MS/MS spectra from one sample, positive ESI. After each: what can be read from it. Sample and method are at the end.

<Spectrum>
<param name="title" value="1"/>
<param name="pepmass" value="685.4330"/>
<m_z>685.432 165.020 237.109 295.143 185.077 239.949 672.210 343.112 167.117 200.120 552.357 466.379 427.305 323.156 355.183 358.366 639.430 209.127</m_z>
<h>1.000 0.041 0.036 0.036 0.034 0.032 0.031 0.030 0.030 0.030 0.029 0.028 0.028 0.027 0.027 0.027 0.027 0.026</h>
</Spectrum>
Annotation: Best ion formula, uncertain: C42H63NaO4P+. Another ion of the same compound would help confirm this. Retention time: 10.8 min.

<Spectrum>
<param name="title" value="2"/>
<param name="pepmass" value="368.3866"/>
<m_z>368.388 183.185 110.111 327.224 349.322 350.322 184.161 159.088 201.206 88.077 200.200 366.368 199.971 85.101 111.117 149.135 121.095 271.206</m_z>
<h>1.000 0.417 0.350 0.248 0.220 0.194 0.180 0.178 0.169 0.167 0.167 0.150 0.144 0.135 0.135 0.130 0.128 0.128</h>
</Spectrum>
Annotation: Low-mass fragments fit 88.077 C4H10NO+, 85.101 C6H13+. Retention time: 10.1 min.

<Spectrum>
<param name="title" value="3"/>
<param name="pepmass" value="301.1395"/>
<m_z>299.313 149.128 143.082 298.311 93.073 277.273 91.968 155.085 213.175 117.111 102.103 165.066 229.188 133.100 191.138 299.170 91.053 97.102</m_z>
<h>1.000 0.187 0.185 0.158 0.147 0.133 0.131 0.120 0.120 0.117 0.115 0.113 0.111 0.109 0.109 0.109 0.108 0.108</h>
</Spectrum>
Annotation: Best ion formula, uncertain: C16H22NaO4+. Another ion of the same compound would help confirm this. Some main peaks are unassigned, so the spectrum may be mixed. Retention time: 9.0 min.

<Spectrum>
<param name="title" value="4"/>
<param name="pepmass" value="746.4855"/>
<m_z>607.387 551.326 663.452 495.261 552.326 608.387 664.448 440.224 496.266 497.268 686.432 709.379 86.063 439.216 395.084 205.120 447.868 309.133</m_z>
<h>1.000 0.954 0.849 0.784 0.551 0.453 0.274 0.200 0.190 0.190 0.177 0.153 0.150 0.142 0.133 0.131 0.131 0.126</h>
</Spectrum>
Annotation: Candidate ion formulas, none certain: C42H68NO10+, score 0.13. Retention time: 10.9 min.

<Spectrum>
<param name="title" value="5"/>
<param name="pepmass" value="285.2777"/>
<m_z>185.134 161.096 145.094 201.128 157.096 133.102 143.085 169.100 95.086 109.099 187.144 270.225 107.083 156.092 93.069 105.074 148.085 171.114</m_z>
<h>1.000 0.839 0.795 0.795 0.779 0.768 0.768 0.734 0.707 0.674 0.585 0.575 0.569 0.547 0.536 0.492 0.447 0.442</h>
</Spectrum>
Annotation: Best ion formula, uncertain: C18H37O2+. This scan alone may not settle the call. Retention time: 7.9 min.

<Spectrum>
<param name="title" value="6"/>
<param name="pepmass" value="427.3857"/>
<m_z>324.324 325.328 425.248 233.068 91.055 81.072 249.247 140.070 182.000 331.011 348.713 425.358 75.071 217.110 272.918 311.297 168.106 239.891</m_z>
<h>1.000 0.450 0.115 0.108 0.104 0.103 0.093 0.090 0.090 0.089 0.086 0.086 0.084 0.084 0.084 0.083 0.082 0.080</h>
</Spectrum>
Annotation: Low-mass fragments fit 81.072 C6H9+. Retention time: 7.2 min.

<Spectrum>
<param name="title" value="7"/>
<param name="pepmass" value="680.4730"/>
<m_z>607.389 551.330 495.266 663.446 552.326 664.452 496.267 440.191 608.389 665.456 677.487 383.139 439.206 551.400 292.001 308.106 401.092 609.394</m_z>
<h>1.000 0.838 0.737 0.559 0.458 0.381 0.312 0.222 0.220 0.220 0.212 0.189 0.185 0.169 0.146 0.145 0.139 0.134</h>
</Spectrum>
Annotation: Best ion formula, uncertain: C42H67NO4P+. Confidence 0.63. Retention time: 11.0 min.
Peaks:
- 383.139 C22H24O4P+
- 439.206 C26H32O4P+
- 495.266 C30H40O4P+
- 551.330 C34H48O4P+
- 552.326 C33H47NO4P+
- 607.389 C38H56O4P+
- 608.389 C37H55NO4P+
- 664.452 C41H63NO4P+

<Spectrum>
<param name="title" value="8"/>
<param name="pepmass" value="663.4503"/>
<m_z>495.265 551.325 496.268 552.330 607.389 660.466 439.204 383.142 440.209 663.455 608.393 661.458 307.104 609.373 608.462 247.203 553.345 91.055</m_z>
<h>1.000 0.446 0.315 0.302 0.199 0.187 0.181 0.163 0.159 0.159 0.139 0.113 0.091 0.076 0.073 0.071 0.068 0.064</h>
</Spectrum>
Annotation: Likely Tris(2,4-di-tert-butylphenyl)phosphate, CC(C)(C)c1ccc(OP(=O)(Oc2ccc(C(C)(C)C)cc2C(C)(C)C)Oc2ccc(C(C)(C)C)cc2C(C)(C)C)c(C(C)(C)C)c1 (C42H63O4P, [M+H]+). Class: Organic phosphoric acids and derivatives. Confidence 0.77. Retention time: 10.8 min.
Peaks:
- 91.055 C7H7+
- 247.203 C17H27O+
- 383.142 C22H24O4P+
- 439.204 C26H32O4P+
- 495.265 C30H40O4P+
- 551.325 C34H48O4P+
- 553.345 C34H50O4P+
- 607.389 C38H56O4P+
- 663.455 C42H64O4P+ precursor
Chance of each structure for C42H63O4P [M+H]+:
- 0.77 Tris(2,4-di-tert-butylphenyl)phosphate, CC(C)(C)c1ccc(OP(=O)(Oc2ccc(C(C)(C)C)cc2C(C)(C)C)Oc2ccc(C(C)(C)C)cc2C(C)(C)C)c(C(C)(C)C)c1
- 0.23 none of these

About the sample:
Instrument: maXis
Study design: Bacteria isolated from several cave sites were profiled by untargeted LC-MS/MS metabolomics. Samples were run on multi-well plates together with blank and wash runs.
This injection: run type: blank
Title: Cave Bacteria Metabolic Profiling
Tags: Cave Bacteria
